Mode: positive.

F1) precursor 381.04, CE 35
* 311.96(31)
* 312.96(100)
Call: Reads as inorganic or metal-containing ion. This scan alone may not settle the call. Observed at 32.9 min.

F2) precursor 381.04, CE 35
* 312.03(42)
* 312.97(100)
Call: Reads as metal adduct ion. Observed at 32.1 min.

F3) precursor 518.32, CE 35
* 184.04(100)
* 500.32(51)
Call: Ion formula probably C26H49NO7P+. Likely class: Glycerophospholipids. This scan alone may not settle the call. Observed at 35.9 min.

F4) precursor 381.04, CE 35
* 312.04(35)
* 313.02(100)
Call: Reads as inorganic or metal-containing ion. This scan alone may not settle the call. Observed at 35.0 min.

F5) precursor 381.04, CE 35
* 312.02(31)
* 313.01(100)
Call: Reads as inorganic or metal-containing ion. This scan alone may not settle the call. Observed at 32.6 min.

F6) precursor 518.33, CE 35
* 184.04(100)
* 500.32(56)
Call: Ion formula probably C26H49NO7P+. Likely class: Glycerophospholipids. This scan alone may not settle the call. Observed at 36.0 min.

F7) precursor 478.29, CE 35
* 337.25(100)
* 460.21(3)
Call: Tentatively the lipid LPE 18:2 (C23H44NO7P, [M+H]+). This scan alone may not settle the call. Observed at 37.1 min.

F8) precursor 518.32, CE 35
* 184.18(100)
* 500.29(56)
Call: Ion formula C26H49NO7P+; adduct and structure open. This scan alone may not settle the call. Observed at 36.0 min.

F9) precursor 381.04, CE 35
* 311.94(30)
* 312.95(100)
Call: Reads as inorganic or metal-containing ion. This scan alone may not settle the call. Observed at 32.5 min.

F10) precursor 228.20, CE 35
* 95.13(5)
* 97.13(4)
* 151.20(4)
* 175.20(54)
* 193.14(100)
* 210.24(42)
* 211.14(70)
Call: Ion formula C13H26NO2+; adduct and structure open. This scan alone may not settle the call. Observed at 33.0 min.

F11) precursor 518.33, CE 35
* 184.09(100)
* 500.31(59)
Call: Ion formula probably C26H49NO7P+. This scan alone may not settle the call. Observed at 35.9 min.

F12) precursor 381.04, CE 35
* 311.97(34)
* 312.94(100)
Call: Reads as inorganic or metal-containing ion. This scan alone may not settle the call. Observed at 32.7 min.

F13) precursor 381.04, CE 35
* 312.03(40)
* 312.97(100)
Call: Reads as inorganic or metal-containing ion. This scan alone may not settle the call. Observed at 32.6 min.

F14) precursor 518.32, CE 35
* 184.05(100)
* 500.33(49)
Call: Ion formula C26H49NO7P+; adduct and structure open. This scan alone may not settle the call. Observed at 36.1 min.

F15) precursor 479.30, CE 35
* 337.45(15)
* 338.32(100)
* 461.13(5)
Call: Ion formula probably C23H45NO7P+. The selected precursor is its M+1 isotope peak. Observed at 37.0 min.

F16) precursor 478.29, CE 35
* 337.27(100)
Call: Ion formula probably C23H45NO7P+. This scan alone may not settle the call. Observed at 37.0 min.

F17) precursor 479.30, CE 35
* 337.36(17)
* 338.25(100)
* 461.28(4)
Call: Tentatively the lipid LPE 18:2 (C23H44NO7P, [M+H]+). The selected precursor is its M+1 isotope peak. Observed at 37.1 min.

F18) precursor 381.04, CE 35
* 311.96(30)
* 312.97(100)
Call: Reads as inorganic or metal-containing ion. This scan alone may not settle the call. Observed at 32.0 min.

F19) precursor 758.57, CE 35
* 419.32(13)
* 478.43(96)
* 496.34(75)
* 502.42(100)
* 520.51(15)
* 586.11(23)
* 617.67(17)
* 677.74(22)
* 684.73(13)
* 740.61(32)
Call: Ion formula probably C42H81NO8P+. Observed at 33.5 min.

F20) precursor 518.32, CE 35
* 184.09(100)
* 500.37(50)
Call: Ion formula C26H49NO7P+; adduct and structure open. This scan alone may not settle the call. Observed at 36.0 min.

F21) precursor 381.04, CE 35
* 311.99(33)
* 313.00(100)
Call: Reads as inorganic or metal-containing ion. This scan alone may not settle the call. Observed at 32.2 min.

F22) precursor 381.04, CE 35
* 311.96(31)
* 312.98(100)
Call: Reads as inorganic or metal-containing ion. This scan alone may not settle the call. Observed at 32.2 min.

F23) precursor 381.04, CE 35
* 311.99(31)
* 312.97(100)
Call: Reads as inorganic or metal-containing ion. This scan alone may not settle the call. Observed at 32.7 min.

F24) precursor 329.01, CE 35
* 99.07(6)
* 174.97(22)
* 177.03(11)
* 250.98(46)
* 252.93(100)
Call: Reads as inorganic or metal-containing ion. Observed at 36.2 min.

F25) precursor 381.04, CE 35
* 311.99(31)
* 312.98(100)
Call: Reads as inorganic or metal-containing ion. This scan alone may not settle the call. Observed at 32.1 min.

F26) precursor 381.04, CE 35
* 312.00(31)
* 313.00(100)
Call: Reads as inorganic or metal-containing ion. This scan alone may not settle the call. Observed at 33.9 min.

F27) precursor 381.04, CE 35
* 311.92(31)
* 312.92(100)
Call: Reads as inorganic or metal-containing ion. This scan alone may not settle the call. Observed at 32.4 min.

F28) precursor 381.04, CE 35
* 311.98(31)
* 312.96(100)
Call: Reads as inorganic or metal-containing ion. This scan alone may not settle the call. Observed at 32.8 min.

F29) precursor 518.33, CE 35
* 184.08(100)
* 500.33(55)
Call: Ion formula probably C26H49NO7P+. This scan alone may not settle the call. Observed at 35.9 min.

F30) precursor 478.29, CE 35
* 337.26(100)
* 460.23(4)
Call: Tentatively the lipid LPE 18:2 (C23H44NO7P, [M+H]+). This scan alone may not settle the call. Observed at 37.0 min.

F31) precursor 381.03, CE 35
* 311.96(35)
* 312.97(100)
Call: Reads as inorganic or metal-containing ion. This scan alone may not settle the call. Observed at 32.0 min.

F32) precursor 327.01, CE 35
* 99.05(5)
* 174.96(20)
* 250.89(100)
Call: Reads as inorganic or metal-containing ion. Observed at 36.2 min.

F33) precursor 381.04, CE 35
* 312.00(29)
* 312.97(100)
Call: Reads as inorganic or metal-containing ion. Observed at 32.3 min.

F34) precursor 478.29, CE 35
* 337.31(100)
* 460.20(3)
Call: Ion formula probably C23H45NO7P+. This scan alone may not settle the call. Observed at 37.0 min.

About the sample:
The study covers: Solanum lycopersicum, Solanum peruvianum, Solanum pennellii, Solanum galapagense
Acquired on: LTQ-FT (Thermo Fisher Scientific)
Run details: organism: Solanum pimpinellifolium; cultivar: LA1589; tissue: fruit
Title: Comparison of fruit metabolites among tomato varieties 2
